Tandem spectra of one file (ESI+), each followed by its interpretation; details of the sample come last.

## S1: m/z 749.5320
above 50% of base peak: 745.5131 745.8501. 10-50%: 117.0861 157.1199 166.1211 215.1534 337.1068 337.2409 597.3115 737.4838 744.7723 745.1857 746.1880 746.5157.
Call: Best ion formula, uncertain: C40H78O10P+. Much of the strong signal is not assigned to this ion. RT = 376 s

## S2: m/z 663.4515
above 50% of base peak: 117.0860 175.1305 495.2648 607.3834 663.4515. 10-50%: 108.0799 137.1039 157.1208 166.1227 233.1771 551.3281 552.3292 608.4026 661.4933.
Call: Likely formula C42H63O4P ([M+H]+, ion C42H64O4P+). RT = 379 s

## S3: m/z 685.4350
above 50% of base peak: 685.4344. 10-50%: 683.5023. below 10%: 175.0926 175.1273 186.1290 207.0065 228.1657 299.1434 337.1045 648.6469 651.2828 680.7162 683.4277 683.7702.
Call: Ion formula C42H63NaO4P+; adduct and structure open. Another ion of the same compound would help confirm this. RT = 380 s

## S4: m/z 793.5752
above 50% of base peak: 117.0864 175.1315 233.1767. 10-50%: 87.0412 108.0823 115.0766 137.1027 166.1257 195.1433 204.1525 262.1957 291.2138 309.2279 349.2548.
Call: Best ion formula, uncertain: C46H82O8P+. Another ion of the same compound would help confirm this. RT = 384 s

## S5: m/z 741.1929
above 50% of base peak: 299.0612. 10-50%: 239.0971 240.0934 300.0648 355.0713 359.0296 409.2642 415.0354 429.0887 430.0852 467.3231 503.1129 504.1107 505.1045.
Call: Likely siloxane background ion. A better scan would help confirm this. RT = 386 s

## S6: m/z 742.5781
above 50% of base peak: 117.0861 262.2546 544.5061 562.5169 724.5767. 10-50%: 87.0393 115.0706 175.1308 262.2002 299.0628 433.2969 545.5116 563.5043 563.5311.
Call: Likely the lipid HexCer 36:2;O3 (C42H79NO9, [M+H]+). RT = 389 s

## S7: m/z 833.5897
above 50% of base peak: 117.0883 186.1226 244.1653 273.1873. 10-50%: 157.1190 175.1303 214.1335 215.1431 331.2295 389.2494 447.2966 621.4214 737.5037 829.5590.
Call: Tentatively the lipid PC 40:7 (C48H82NO8P, [M+H]+). The selected precursor is its M+1 isotope peak. RT = 392 s

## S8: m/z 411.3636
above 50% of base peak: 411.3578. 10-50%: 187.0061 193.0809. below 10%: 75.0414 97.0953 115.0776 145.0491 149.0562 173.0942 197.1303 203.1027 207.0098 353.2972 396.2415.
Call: Best ion formula, uncertain: C29H47O+. A better scan would help confirm this. RT = 395 s

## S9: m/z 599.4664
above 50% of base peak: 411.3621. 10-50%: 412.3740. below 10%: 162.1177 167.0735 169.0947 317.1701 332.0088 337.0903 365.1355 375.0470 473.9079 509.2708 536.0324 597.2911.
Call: Best ion formula, uncertain: C38H63O5+. A better scan would help confirm this. RT = 396 s.
Possible structures for C38H62O5 [M+H]+ (probability): CCC(CCC(C)C1CCC2C3C(=O)C=C4CC(OC(=O)CCCCCCCC(=O)O)CCC4(C)C3CCC12C)C(C)C (in silico) (0.10); not listed (0.90)
Assigned peaks: 411.3621 = C29H47O+; 317.1701 = C19H25O4+

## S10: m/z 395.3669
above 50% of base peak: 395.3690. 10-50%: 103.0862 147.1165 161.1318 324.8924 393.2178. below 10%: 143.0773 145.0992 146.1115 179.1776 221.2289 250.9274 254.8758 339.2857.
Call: Best ion formula, uncertain: C29H47+. A better scan would help confirm this. RT = 402 s

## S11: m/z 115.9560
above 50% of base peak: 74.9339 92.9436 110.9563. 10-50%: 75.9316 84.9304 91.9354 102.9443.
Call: Likely inorganic or metal-containing ion. RT = 409 s

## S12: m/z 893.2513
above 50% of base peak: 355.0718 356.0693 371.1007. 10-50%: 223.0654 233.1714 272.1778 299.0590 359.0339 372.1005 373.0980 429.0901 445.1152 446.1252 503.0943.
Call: Likely siloxane background ion. A better scan would help confirm this. RT = 410 s

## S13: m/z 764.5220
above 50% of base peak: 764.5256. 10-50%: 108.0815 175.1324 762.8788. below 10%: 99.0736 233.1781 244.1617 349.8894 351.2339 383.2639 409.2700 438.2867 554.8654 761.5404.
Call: Ion formula C43H75NO8P+; adduct and structure open. A better scan would help confirm this. RT = 414 s

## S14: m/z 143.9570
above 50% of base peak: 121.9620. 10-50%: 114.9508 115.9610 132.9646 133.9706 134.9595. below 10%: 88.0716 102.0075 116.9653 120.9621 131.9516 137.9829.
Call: Likely inorganic or metal-containing ion. RT = 425 s

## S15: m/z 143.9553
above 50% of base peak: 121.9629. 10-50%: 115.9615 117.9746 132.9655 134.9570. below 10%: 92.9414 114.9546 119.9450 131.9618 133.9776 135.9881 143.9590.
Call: Likely inorganic or metal-containing ion. RT = 435 s

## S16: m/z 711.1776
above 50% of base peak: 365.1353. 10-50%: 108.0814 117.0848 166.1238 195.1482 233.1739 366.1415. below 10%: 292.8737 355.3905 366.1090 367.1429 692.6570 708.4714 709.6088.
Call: Low-mass fragments fit 108.0814 C7H10N+. No confident formula. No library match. RT = 437 s

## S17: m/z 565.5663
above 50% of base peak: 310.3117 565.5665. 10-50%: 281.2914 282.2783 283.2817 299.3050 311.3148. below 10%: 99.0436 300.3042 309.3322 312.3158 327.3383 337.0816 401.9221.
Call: [M+H]+ of C36H72N2O2; probably N-[2-(hexadecanoylamino)ethyl]octadecanamide, CCCCCCCCCCCCCCCCCC(=O)NCCNC(=O)CCCCCCCCCCCCCCC or a near isomer. Class: Fatty Acyls. RT = 442 s.
Possible structures for C36H72N2O2 [M+H]+ (probability): N-[2-(hexadecanoylamino)ethyl]octadecanamide, CCCCCCCCCCCCCCCCCC(=O)NCCNC(=O)CCCCCCCCCCCCCCC (0.75); not listed (0.25)
Assigned peaks: 565.5665 = C36H73N2O2+ precursor; 327.3383 = C20H43N2O+; 310.3117 = C20H40NO+; 299.3050 = C18H39N2O+; 282.2783 = C18H36NO+; 281.2914 = C18H37N2+; 99.0436 = C5H7O2+

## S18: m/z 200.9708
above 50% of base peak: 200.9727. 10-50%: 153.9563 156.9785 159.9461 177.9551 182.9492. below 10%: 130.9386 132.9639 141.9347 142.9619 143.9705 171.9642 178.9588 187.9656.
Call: Likely inorganic or metal-containing ion. A better scan would help confirm this. RT = 448 s

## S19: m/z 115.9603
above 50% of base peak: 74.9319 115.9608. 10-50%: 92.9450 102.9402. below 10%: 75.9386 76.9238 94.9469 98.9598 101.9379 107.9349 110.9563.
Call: Likely inorganic or metal-containing ion. RT = 448 s

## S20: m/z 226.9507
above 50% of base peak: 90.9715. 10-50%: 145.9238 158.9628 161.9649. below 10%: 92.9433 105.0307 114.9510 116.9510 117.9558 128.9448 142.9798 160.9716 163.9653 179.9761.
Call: Likely inorganic or metal-containing ion. RT = 451 s

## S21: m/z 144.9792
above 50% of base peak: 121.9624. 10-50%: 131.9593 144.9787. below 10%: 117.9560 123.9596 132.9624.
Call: Likely inorganic or metal-containing ion. RT = 451 s

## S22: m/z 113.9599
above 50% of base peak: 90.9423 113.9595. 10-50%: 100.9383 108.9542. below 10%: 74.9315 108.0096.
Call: Likely inorganic or metal-containing ion. RT = 452 s

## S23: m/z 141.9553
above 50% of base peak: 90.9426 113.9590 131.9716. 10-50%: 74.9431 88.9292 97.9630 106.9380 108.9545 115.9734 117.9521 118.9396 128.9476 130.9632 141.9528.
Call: Likely inorganic or metal-containing ion. RT = 454 s

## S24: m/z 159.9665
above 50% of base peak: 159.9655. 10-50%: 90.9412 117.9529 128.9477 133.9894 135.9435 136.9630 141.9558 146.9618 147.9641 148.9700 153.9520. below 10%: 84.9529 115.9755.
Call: Likely inorganic or metal-containing ion. A better scan would help confirm this. RT = 457 s

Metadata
Organism or sample type: Homo sapiens
Acquired on: maXis
Study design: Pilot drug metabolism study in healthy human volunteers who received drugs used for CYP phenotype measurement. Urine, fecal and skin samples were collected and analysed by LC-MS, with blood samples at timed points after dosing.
Run details: material: skin; clinical group: healthy
Title: DrugMetabolism
